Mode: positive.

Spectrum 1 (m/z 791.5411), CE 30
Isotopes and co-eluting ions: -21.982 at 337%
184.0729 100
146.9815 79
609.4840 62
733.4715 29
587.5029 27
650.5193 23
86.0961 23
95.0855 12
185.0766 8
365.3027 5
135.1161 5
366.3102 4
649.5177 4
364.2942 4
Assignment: Composition C45H77NO8P+; not identified further. The selected precursor is its M+1 isotope peak. RT 10.5 min.

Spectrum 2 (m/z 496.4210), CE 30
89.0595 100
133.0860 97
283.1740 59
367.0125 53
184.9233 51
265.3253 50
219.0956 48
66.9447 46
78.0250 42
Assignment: Composition C26H58NO7+; not identified further. A better scan would help confirm this. Much of the strong signal is not assigned to this ion. RT 10.5 min.

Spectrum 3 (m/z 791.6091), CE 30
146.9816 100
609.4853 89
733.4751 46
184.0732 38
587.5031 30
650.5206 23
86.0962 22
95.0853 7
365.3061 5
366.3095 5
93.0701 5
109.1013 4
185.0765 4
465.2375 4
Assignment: Low-mass fragments fit 95.0853 C7H11+, 86.0962 C5H12N+. No confident formula. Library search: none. The spectrum may be mixed. RT 10.5 min.

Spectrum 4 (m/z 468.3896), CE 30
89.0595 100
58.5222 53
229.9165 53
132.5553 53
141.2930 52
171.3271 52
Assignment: Ion formula probably C24H54NO7+. A better scan would help confirm this. Much of the strong signal is not assigned to this ion. RT 10.5 min.

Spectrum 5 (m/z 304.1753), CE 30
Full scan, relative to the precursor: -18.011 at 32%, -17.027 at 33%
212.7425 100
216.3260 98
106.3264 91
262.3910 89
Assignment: Ion formula probably C14H26NO6+. Another ion of the same compound would help confirm this. Much of the strong signal is not assigned to this ion. RT 10.5 min.

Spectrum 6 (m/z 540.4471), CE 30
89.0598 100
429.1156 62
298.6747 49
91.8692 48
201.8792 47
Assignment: Composition C28H62NO8+; not identified further. A better scan would help confirm this. Much of the strong signal is not assigned to this ion. RT 10.5 min.

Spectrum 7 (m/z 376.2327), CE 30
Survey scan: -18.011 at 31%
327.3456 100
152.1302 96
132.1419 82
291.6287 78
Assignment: Ion formula probably C18H34NO7+. A better scan would help confirm this. Much of the strong signal is not assigned to this ion. RT 10.5 min.

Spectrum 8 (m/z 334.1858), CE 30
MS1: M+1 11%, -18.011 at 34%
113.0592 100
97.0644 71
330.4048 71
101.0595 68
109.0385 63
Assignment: Composition C15H28NO7+; not identified further. A better scan would help confirm this. RT 10.5 min.
Peak assignments: 97.0644 C6H9O+ | 101.0595 C5H9O2+ | 113.0592 C6H9O2+

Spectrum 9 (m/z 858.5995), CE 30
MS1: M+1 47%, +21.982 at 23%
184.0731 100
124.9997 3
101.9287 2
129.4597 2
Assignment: C50H85NO8P+; most likely C50H84NO8P as [M+H]+. No structure assigned. RT 10.5 min.
Peak assignments: 184.0731 C5H15NO4P+

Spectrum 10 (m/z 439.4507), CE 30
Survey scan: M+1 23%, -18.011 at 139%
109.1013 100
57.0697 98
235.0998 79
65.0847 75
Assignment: Ion formula probably C29H59O2+. RT 10.5 min.
Peak assignments: 57.0697 C4H9+ | 109.1013 C8H13+
Ranked candidates for C29H58O2 [M+H]+: Methyl octacosanoate, CCCCCCCCCCCCCCCCCCCCCCCCCCCC(=O)OC (16%) | hexyl tricosanoate, CCCCCCCCCCCCCCCCCCCCCCC(=O)OCCCCCC (3%) | none of these (81%)

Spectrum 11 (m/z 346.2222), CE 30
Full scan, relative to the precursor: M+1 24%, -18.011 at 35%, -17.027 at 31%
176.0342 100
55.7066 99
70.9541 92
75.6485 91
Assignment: Ion formula probably C17H32NO6+. A better scan would help confirm this. Much of the strong signal is not assigned to this ion. RT 10.5 min.

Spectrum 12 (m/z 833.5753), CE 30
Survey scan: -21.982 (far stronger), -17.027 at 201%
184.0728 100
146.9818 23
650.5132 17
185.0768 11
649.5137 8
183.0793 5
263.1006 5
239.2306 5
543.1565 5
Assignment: Ion formula probably C45H83N2NaO8P+. Another ion of the same compound would help confirm this. RT 10.5 min.
Peak assignments: 146.9818 C2H5NaO4P+ | 183.0793 C13H11O+ | 650.5132 C42H68NO4+

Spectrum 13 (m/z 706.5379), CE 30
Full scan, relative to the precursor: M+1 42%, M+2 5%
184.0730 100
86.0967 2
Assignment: Lipid PC 30:0 (C38H76NO8P, [M+H]+); chains and positions are not fixed. RT 10.5 min.
Peak assignments: 184.0730 C5H15NO4P+

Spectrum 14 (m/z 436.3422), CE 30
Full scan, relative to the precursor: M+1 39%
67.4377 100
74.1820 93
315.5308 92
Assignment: Ion formula probably C26H46NO4+. A better scan would help confirm this. Much of the strong signal is not assigned to this ion. RT 10.5 min.

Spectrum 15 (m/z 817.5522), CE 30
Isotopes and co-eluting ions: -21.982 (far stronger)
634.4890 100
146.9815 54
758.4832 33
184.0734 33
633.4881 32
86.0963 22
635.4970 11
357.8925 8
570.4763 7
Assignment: Ion formula probably C45H80NNaO8P+. The selected precursor is its M+1 isotope peak. RT 10.5 min.

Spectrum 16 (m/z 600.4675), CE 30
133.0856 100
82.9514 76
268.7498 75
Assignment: [M+NH4]+ of C30H62O10; a weak lead is Polidocanol, CCCCCCCCCCCCOCCOCCOCCOCCOCCOCCOCCOCCOCCO or something close to it. RT 10.5 min.

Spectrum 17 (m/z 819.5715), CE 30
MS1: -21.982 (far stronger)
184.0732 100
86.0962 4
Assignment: Composition C45H82NNaO8P+; not identified further. The selected precursor is its M+1 isotope peak. RT 10.5 min.

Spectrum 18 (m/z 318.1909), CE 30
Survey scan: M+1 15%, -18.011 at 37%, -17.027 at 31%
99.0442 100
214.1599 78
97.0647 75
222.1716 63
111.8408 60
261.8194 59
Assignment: Ion formula probably C15H28NO6+. A better scan would help confirm this. RT 10.5 min.

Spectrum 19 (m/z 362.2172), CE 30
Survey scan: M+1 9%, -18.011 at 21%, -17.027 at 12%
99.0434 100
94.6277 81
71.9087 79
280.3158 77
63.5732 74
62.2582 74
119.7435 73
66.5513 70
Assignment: Ion formula probably C17H32NO7+. A better scan would help confirm this. Much of the strong signal is not assigned to this ion. RT 10.5 min.

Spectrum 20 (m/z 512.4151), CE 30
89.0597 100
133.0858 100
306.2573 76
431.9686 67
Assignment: [M+NH4]+ of C26H54O8; a weak lead is Dodecylheptaglycol, CCCCCCCCCCCCOCCOCCOCCOCCOCCOCCOCCO or something close to it. RT 10.5 min.
Peak assignments: 89.0597 C4H9O2+ | 133.0858 C6H13O3+
Ranked candidates for C26H54O8 [M+NH4]+: Dodecylheptaglycol, CCCCCCCCCCCCOCCOCCOCCOCCOCCOCCOCCO (37%) | CCCCCCOCCOCCOCCOCCOCCOCCOCCOCCCCCC (9%) | CCCCCCCOCCOCCOCCOCCOCCOCCOCCOCCCCC (7%) | none of these (47%)

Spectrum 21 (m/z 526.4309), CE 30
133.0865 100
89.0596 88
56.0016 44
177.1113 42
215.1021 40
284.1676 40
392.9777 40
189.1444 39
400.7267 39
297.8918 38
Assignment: Ion formula probably C27H60NO8+. RT 10.5 min.

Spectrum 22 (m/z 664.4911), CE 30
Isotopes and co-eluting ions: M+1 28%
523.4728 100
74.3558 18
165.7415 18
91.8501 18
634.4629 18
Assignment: Composition C35H71NO8P+; not identified further. A better scan would help confirm this. RT 10.5 min.

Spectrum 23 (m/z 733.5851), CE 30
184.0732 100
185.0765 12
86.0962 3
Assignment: A weak lead: SM 35:1;O3, C40H81N2O7P, [M+H]+. The spectrum may be mixed. RT 10.5 min.
Peak assignments: 184.0732 C5H15NO4P+

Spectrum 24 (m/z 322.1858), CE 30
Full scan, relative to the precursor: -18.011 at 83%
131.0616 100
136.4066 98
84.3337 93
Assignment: Composition C14H28NO7+; not identified further. A better scan would help confirm this. Much of the strong signal is not assigned to this ion. RT 10.5 min.

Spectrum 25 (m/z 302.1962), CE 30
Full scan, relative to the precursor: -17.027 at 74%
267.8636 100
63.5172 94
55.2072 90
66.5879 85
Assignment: Ion formula probably C15H28NO5+. A better scan would help confirm this. Much of the strong signal is not assigned to this ion. RT 10.5 min.

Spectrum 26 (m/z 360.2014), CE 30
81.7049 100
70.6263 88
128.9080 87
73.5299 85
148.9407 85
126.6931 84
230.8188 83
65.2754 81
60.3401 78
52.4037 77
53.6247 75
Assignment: Ion formula probably C17H30NO7+. Another ion of the same compound would help confirm this. Much of the strong signal is not assigned to this ion. The spectrum may be mixed. RT 10.5 min.

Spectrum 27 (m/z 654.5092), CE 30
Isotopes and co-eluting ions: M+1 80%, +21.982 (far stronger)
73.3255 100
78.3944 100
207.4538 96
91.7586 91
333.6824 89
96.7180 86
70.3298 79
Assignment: Ion formula probably C41H68NO5+. A better scan would help confirm this. Much of the strong signal is not assigned to this ion. RT 10.5 min.

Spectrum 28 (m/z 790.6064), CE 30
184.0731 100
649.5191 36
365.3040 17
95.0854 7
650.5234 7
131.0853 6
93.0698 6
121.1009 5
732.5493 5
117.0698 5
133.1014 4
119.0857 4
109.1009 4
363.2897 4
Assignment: Low-mass fragments fit 131.0853 C10H11+, 121.1009 C9H13+, 95.0854 C7H11+, 93.0698 C7H9+. No confident formula. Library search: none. The spectrum may be mixed. RT 10.5 min.

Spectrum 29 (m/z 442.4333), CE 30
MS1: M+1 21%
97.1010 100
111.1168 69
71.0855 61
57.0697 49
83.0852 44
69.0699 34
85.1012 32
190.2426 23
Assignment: Composition C28H57O3+; not identified further. The selected precursor is its M+1 isotope peak. RT 10.5 min.

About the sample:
Species: Caenorhabditis elegans
MS platform: Thermo Orbitrap ID-X Tribrid
Study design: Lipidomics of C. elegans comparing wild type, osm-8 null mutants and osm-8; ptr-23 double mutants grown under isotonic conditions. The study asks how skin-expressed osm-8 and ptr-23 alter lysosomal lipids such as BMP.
Method: positive mode lipidomics, C18
Material: whole worms (day 1 adults)
Time: day 1 adult
Medium: NGM plates with OP50, 51 mM NaCl
Genotype: wild type
Data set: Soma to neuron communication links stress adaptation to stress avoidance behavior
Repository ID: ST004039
